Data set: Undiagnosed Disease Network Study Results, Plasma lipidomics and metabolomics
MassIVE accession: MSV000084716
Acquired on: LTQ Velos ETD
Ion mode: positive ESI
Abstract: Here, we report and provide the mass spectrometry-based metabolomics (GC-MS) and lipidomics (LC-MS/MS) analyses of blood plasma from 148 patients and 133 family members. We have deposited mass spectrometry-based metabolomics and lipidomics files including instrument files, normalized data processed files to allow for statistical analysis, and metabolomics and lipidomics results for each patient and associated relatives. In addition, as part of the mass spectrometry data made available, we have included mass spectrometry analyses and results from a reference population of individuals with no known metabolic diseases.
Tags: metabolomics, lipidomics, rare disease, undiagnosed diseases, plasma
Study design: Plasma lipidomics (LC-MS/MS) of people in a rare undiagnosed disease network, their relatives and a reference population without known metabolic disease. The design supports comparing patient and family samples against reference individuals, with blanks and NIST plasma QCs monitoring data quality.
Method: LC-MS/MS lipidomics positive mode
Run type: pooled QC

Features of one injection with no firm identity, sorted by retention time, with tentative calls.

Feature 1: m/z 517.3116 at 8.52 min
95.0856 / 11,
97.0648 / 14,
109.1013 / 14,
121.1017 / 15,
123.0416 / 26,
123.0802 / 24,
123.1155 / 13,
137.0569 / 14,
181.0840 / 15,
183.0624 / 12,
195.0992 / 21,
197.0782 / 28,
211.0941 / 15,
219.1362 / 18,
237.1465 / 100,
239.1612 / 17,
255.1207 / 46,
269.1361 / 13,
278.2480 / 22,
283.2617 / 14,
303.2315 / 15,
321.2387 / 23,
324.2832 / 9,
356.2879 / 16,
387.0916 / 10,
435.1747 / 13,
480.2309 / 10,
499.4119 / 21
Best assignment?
Small ions: 121.1017 C9H13+, 109.1013 C8H13+, 97.0648 C6H9O+, 95.0856 C7H11+. Formula: undetermined. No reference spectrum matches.

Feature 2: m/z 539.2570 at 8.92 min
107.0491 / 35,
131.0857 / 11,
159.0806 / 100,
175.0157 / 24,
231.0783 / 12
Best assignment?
Small ions: 131.0857 C10H11+, 107.0491 C7H7O+. Formula: undetermined. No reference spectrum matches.

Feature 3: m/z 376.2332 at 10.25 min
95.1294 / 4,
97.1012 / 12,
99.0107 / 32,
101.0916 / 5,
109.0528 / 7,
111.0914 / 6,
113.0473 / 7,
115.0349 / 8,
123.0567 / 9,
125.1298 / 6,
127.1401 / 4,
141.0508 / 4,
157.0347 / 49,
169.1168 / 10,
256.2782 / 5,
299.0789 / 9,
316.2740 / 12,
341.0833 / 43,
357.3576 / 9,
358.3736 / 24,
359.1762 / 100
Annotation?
Small ions: 111.0914 C6H11N2+, 97.1012 C7H13+. Formula: undetermined. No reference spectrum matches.
